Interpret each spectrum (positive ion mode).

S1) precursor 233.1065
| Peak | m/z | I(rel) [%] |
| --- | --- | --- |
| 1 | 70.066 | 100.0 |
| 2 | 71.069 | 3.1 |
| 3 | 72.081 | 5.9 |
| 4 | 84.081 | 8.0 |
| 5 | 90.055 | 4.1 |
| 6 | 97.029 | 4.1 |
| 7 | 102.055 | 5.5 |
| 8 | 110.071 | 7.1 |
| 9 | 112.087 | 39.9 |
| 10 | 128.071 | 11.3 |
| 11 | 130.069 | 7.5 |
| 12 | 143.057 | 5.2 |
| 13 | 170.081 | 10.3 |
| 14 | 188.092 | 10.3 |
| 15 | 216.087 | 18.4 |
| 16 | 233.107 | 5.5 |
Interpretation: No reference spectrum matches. Ranked ion formulas (unconfirmed): C8H17N4O2S+ (score 0.25, explains 67%). Small ions: 128.071 C6H10NO2+, 112.087 C5H10N3+, 110.071 C5H8N3+, 102.055 C4H8NO2+, 84.081 C5H10N+, 72.081 C4H10N+, 70.066 C4H8N+. Possible markers: 70.066 (proline immonium). Retention 8.9 min. Energy setting: 35.

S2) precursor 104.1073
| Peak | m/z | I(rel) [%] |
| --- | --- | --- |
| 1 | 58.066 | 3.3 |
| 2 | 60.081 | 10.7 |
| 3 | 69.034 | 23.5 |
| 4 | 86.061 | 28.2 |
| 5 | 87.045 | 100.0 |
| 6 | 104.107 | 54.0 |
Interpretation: Ion formula C5H14NO+; adduct and structure open. Some main peaks are unassigned, so the spectrum may be mixed. The spectrum may be mixed. Retention 8.9 min. Energy setting: 35.

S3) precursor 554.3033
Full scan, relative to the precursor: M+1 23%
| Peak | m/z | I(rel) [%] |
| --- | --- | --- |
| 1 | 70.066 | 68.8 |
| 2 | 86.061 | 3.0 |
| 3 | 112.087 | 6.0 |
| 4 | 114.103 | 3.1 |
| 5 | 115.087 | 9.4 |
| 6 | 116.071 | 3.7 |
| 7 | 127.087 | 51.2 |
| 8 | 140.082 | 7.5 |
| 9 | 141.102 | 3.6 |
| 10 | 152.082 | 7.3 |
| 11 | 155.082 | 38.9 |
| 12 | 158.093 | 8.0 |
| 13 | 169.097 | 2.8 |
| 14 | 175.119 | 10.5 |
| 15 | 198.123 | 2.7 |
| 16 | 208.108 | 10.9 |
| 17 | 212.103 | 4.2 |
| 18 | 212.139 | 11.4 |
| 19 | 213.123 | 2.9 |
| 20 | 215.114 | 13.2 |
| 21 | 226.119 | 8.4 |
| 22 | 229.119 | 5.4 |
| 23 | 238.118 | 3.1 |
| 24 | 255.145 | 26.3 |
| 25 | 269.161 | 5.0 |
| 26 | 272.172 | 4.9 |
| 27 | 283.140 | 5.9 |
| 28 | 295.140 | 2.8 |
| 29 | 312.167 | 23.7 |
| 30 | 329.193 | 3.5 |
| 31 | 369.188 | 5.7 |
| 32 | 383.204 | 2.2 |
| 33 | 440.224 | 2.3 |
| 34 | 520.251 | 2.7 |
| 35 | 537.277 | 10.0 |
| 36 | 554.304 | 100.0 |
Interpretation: [M+H]+ of C23H39N9O7; a weak lead is CC(NC(=O)C1CCCN1C(=O)CN)C(=O)NCC(=O)N1CCCC1C(=O)NC(CCCN=C(N)N)C(=O)O or something close to it. Likely class: Polypeptides. Estimated probability 0.51. Retention 8.9 min. Energy setting: 35.
Candidates for C23H39N9O7 [M+H]+, with the chance of each: CC(NC(=O)C1CCCN1C(=O)CN)C(=O)NCC(=O)N1CCCC1C(=O)NC(CCCN=C(N)N)C(=O)O (15%) | something else (85%)
Annotated peaks: 70.066 C4H8N+ | 86.061 C4H8NO+ | 112.087 C5H10N3+ | 114.103 C5H12N3+ | 115.087 C5H11N2O+ | 116.071 C5H10NO2+ | 127.087 C6H11N2O+ | 140.082 C6H10N3O+ | 141.102 C7H13N2O+ | 152.082 C7H10N3O+ | 155.082 C7H11N2O2+ | 158.093 C6H12N3O2+ | 169.097 C8H13N2O2+ | 175.119 C6H15N4O2+ | 208.108 C10H14N3O2+ | 212.103 C9H14N3O3+ | 212.139 C10H18N3O2+ | 213.123 C10H17N2O3+ | 215.114 C8H15N4O3+ | 226.119 C10H16N3O3+ | 229.119 C10H17N2O4+ | 272.172 C11H22N5O3+ | 312.167 C13H22N5O4+ | 329.193 C13H25N6O4+ | 554.304 C23H40N9O7+ precursor

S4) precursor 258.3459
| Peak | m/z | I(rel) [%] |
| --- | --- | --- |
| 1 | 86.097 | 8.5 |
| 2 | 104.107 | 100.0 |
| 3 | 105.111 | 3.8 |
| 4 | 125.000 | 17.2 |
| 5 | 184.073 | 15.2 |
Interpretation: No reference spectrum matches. No confident formula. The spectrum may be mixed. Retention 8.9 min. Energy setting: 35.

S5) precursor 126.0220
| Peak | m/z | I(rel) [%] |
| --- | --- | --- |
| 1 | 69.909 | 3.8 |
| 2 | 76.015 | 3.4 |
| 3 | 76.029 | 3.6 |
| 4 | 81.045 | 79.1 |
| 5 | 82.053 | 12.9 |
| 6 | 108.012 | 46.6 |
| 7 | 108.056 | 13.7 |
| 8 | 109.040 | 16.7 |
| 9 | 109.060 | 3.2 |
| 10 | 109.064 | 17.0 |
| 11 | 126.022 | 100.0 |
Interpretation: Ion formula probably C2H8NO3S+. This spectrum alone may not be enough to confirm it. Retention 8.9 min. Energy setting: 35.

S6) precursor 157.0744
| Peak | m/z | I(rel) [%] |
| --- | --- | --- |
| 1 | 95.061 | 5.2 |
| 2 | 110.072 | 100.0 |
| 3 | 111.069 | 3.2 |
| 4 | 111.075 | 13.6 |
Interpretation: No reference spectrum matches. No confident formula. Small ions: 95.061 C5H7N2+. The spectrum may be mixed. Retention 8.9 min. Energy setting: 35.

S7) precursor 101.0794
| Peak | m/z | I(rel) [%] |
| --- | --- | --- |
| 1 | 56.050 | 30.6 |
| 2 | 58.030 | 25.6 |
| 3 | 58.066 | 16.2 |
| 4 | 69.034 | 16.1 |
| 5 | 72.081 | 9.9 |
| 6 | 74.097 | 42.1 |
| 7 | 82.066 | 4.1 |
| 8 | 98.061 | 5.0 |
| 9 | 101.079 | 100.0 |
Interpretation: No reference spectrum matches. No confident formula. Retention 8.9 min. Energy setting: 35.

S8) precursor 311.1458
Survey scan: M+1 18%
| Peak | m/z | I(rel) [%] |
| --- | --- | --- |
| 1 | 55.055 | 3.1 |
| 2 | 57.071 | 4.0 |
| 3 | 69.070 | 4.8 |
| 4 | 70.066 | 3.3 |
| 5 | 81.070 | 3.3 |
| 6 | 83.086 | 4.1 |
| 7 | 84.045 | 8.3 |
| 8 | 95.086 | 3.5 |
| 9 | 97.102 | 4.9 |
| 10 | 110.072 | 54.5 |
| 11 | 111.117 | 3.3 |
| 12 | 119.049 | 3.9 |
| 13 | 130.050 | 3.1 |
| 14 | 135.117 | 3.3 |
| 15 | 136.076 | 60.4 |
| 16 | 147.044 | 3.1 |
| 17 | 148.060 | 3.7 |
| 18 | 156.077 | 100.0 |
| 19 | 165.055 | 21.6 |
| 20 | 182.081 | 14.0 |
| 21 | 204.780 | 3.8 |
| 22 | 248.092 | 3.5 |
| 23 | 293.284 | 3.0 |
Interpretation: Likely histidine, NC(Cc1c[nH]cn1)C(=O)O (C6H9N3O2, [2M+H]+). Likely class: Carboxylic acids and derivatives. This ion alone may not settle the call. Estimated probability 0.80. Retention 8.9 min. Energy setting: 35.
Annotated peaks: 69.070 C5H9+ | 83.086 C6H11+ | 84.045 C4H6NO+ | 97.102 C7H13+ | 110.072 C5H8N3+ histidine immonium | 136.076 C8H10NO+ (C4H9N5O3 lost) | 156.077 C6H10N3O2+ (C6H9N3O2 lost) | 182.081 C9H12NO3+ (C3H7N5O lost)

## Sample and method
Organism or sample type: Bacteroides fragilis
Acquired on: Thermo Q-Exactive HF
This injection: strain: ATCC 25285; treatment: 13C-labelled inulin tracer; method: HILIC-HRMS; time: 24 h; material: microbial cells; sample source: Bacteroides fragilis cells
Project: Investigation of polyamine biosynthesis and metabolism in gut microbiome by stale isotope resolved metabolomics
